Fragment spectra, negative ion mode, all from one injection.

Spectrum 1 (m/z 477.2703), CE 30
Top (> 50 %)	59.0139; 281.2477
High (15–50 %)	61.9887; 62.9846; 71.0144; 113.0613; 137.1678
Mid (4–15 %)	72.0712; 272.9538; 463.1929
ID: Tentative composition C23H41O10-. This scan alone may not settle the call. Estimated probability 0.79. The spectrum may be mixed. Retention time: 3.1 min.
Peaks: m/z 59.0139 C2H3O2-; m/z 71.0144 C3H3O2-; m/z 113.0613 C6H9O2-; m/z 281.2477 C18H33O2-

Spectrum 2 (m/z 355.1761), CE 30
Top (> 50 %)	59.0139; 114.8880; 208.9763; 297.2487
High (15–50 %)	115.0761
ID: Tentative composition C18H27O7-. This scan alone may not settle the call. The spectrum may be mixed. Retention time: 3.1 min.

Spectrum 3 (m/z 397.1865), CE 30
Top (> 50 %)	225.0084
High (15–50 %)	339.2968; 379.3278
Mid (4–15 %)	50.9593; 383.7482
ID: Tentative composition C20H29O8-. Another ion of the same compound would help confirm this. Much of the strong signal is not assigned to this ion. The spectrum may be mixed. Retention time: 3.1 min.

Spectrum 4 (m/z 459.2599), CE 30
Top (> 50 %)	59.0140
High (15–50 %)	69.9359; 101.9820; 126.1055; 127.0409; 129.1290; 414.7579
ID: Tentative composition C23H39O9-. Another ion of the same compound would help confirm this. Estimated probability 0.53. The spectrum may be mixed. Retention time: 3.1 min.
Peaks: m/z 59.0140 C2H3O2-; m/z 127.0409 C6H7O3-; m/z 129.1290 C8H17O-

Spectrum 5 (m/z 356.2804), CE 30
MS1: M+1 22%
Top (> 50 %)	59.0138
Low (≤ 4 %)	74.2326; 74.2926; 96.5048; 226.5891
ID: Ion formula C20H38NO4-; adduct and structure open. Another ion of the same compound would help confirm this. Estimated probability 0.98. Retention time: 3.1 min.
Peaks: m/z 59.0138 C2H3O2-

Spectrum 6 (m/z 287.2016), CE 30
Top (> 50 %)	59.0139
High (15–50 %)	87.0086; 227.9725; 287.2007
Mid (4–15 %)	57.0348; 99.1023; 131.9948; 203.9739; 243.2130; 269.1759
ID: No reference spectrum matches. Formula candidates: C19H27O2- (score 0.53, explains 37%). Top candidate: [M-H]- of C19H28O2. If C19H27O2-: fragment formulas: 59.0139 C2H3O2-, 57.0348 C3H5O-. The spectrum may be mixed. Retention time: 3.1 min.

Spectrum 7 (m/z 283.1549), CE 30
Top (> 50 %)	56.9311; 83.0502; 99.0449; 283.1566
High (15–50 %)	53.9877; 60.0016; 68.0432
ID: Tentative composition C15H23O5-. The spectrum may be mixed. Retention time: 3.1 min.

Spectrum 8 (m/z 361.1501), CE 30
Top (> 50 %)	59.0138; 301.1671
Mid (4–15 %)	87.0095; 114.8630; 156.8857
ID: Tentative composition C16H25O9-. Estimated probability 0.64. The spectrum may be mixed. Retention time: 3.1 min.
Peaks: m/z 59.0138 C2H3O2-; m/z 87.0095 C3H3O3-

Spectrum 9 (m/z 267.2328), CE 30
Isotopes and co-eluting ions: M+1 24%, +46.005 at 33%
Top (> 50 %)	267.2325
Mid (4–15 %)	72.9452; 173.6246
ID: Ion formula C17H31O2-; adduct and structure open. This scan alone may not settle the call. Retention time: 3.1 min.

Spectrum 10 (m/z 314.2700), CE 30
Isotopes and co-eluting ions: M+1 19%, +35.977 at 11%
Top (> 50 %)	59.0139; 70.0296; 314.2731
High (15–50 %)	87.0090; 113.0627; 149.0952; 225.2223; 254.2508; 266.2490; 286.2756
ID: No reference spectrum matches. Formula candidates: C18H36NO3- (score 0.90, explains 57%). Top candidate: [M-H]- of C18H37NO3. If C18H36NO3-: fragment formulas: 286.2756 C17H36NO2-, 266.2490 C17H32NO-, 225.2223 C15H29O-, 87.0090 C3H3O3-, 70.0296 C3H4NO-, 59.0139 C2H3O2-. Losses from the precursor: CO to 286.2756. Retention time: 3.1 min.

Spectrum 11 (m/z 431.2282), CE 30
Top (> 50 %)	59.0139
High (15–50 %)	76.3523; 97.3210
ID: Ion formula C21H35O9-; adduct and structure open. This scan alone may not settle the call. Estimated probability 0.98. The spectrum may be mixed. Retention time: 3.1 min.
Peaks: m/z 59.0139 C2H3O2-

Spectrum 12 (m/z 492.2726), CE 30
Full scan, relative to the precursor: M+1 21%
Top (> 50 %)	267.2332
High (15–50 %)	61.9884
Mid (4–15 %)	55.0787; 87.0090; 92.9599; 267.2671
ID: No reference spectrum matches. Formula candidates: C23H43NO8P- (score 0.81, explains 63%). If C23H43NO8P-: assigned ions: 267.2332 C17H31O2-, 87.0090 C3H3O3-. Retention time: 3.1 min.

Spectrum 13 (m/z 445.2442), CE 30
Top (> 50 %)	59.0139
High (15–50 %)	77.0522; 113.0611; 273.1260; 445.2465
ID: Tentative composition C22H37O9-. This scan alone may not settle the call. Estimated probability 0.74. The spectrum may be mixed. Retention time: 3.1 min.
Peaks: m/z 59.0139 C2H3O2-; m/z 113.0611 C6H9O2-; m/z 445.2465 precursor

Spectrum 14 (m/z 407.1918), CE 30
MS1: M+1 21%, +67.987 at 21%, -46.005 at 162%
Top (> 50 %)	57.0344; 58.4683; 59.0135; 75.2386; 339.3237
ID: Ion formula C18H31O10-; adduct and structure open. Much of the strong signal is not assigned to this ion. Retention time: 3.1 min.

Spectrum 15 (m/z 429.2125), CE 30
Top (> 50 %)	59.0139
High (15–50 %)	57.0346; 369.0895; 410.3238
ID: Tentative composition C21H33O9-. Estimated probability 0.85. The spectrum may be mixed. Retention time: 3.1 min.
Peaks: m/z 57.0346 C3H5O-; m/z 59.0139 C2H3O2-

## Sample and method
Organism or sample type: Caenorhabditis elegans
Mass spectrometer: Thermo Orbitrap ID-X Tribrid
Genotype: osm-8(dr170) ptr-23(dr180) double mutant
Medium: NGM plates with OP50, 51 mM NaCl
Method: negative mode lipidomics, C18
Material: whole worms (day 1 adults)
Time: day 1 adult
Run details: sample source: C.Elegans tissue
Data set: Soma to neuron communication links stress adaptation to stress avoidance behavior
